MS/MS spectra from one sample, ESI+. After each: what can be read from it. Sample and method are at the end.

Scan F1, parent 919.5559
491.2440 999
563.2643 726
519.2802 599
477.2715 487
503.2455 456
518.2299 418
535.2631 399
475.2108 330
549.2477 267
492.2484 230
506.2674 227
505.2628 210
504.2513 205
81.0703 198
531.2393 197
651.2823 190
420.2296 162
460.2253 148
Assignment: Low-mass fragments fit 81.0703 C6H9+. RT = 625 s

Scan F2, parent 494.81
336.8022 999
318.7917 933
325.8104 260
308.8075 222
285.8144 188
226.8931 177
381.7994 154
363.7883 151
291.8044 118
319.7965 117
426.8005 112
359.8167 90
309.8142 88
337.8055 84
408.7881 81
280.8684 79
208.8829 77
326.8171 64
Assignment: Likely inorganic or metal-containing ion. Confidence 0.80. RT = 629 s

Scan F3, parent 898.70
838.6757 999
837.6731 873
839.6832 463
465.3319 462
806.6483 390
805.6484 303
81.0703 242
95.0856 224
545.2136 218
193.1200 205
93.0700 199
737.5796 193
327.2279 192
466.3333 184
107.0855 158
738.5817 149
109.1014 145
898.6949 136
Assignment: Low-mass fragments fit 109.1014 C8H13+, 107.0855 C8H11+, 95.0856 C7H11+, 93.0700 C7H9+, 81.0703 C6H9+. RT = 626 s

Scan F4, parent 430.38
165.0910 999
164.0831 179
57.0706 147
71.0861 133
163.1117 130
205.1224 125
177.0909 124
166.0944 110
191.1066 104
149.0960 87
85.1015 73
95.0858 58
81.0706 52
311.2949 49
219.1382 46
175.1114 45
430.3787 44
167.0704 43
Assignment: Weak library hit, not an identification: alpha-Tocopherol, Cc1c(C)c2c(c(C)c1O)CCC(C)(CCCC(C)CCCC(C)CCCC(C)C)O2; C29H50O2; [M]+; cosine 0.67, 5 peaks. Low-mass fragments fit 163.1117 C11H15O+, 149.0960 C10H13O+, 95.0858 C7H11+, 85.1015 C6H13+, 81.0706 C6H9+, 71.0861 C5H11+, 57.0706 C4H9+. RT = 630 s

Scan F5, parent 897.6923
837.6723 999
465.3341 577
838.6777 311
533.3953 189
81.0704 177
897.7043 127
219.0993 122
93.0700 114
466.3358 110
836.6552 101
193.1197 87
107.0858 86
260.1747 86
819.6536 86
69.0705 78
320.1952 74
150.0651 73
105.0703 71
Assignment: Low-mass fragments fit 107.0858 C8H11+, 105.0703 C8H9+, 93.0700 C7H9+, 81.0704 C6H9+, 69.0705 C5H9+. RT = 629 s

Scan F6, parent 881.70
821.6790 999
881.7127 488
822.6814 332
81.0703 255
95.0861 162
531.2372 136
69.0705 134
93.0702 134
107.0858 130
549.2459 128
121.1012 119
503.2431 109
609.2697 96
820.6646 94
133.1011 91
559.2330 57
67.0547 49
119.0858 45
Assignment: Low-mass fragments fit 107.0858 C8H11+, 95.0861 C7H11+, 93.0702 C7H9+, 81.0703 C6H9+, 69.0705 C5H9+. RT = 629 s

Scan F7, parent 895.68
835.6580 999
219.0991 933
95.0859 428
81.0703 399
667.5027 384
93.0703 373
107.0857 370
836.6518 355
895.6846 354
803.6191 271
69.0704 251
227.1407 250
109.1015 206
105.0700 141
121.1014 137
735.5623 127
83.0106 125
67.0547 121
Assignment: Low-mass fragments fit 109.1015 C8H13+, 107.0857 C8H11+, 105.0700 C8H9+, 95.0859 C7H11+, 93.0703 C7H9+, 81.0703 C6H9+, 69.0704 C5H9+, 67.0547 C5H7+. RT = 629 s

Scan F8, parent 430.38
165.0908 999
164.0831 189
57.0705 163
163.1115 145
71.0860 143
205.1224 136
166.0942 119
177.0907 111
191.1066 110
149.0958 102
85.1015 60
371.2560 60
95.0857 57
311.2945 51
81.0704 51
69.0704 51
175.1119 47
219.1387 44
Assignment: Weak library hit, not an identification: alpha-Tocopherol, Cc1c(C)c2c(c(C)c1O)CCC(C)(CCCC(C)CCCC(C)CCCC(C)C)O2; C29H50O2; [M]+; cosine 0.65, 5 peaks. Low-mass fragments fit 95.0857 C7H11+, 85.1015 C6H13+, 81.0704 C6H9+, 71.0860 C5H11+, 69.0704 C5H9+, 57.0705 C4H9+. RT = 626 s

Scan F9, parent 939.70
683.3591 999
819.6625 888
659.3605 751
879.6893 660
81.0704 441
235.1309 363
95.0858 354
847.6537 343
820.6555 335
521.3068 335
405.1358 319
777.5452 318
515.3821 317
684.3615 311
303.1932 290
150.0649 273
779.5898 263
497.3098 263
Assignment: Low-mass fragments fit 95.0858 C7H11+, 81.0704 C6H9+. RT = 627 s

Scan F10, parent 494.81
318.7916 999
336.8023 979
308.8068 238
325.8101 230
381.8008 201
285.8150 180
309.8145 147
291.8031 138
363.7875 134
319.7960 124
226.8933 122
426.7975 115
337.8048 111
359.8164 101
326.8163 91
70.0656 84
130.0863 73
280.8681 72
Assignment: Likely inorganic or metal-containing ion. Confidence 0.80. RT = 625 s

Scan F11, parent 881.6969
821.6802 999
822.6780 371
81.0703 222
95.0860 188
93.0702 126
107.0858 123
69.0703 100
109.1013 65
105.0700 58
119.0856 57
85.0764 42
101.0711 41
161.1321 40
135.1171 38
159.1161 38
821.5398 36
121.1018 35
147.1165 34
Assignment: Low-mass fragments fit 119.0856 C9H11+, 109.1013 C8H13+, 107.0858 C8H11+, 105.0700 C8H9+, 95.0860 C7H11+, 93.0702 C7H9+, 81.0703 C6H9+, 69.0703 C5H9+. RT = 626 s

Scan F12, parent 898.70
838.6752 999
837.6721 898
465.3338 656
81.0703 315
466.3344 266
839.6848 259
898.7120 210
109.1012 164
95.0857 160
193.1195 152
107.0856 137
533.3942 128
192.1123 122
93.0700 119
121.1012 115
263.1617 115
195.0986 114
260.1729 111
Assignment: Low-mass fragments fit 109.1012 C8H13+, 107.0856 C8H11+, 95.0857 C7H11+, 93.0700 C7H9+, 81.0703 C6H9+. RT = 629 s

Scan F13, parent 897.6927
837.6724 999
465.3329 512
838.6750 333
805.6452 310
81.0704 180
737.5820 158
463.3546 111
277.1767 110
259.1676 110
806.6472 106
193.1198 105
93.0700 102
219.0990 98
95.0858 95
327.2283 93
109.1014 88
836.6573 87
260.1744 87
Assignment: Low-mass fragments fit 109.1014 C8H13+, 95.0858 C7H11+, 93.0700 C7H9+, 81.0704 C6H9+. RT = 626 s

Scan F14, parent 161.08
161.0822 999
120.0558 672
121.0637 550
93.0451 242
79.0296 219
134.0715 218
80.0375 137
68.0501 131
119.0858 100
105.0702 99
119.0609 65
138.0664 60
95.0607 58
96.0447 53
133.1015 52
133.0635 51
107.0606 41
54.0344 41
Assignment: Low-mass fragments fit 107.0606 C6H7N2+, 96.0447 C5H6NO+, 95.0607 C5H7N2+, 93.0451 C5H5N2+, 79.0296 C4H3N2+, 68.0501 C4H6N+, 54.0344 C3H4N+. RT = 628 s

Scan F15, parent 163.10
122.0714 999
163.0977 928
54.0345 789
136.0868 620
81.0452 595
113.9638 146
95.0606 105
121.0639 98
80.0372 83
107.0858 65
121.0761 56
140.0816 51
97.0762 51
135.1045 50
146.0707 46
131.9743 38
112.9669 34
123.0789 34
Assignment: Low-mass fragments fit 107.0858 C8H11+, 95.0606 C5H7N2+, 81.0452 C4H5N2+, 54.0345 C3H4N+. RT = 628 s

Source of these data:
Organism: Euphorbiaceae
Instrument: Q-Exactive Plus
Study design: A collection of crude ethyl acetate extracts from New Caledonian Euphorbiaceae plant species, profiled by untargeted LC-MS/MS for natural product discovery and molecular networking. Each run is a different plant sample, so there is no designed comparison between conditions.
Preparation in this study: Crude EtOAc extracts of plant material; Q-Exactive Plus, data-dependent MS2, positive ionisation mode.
This injection: method: Q-Exactive Plus, ddMS2, positive mode; material: plant crude extract; setting: New Caledonia; extract: ethyl acetate
Project: New Caledonian Euphorbiaceae part1
Tags: euphorbiaceae, new-caledonia
Repository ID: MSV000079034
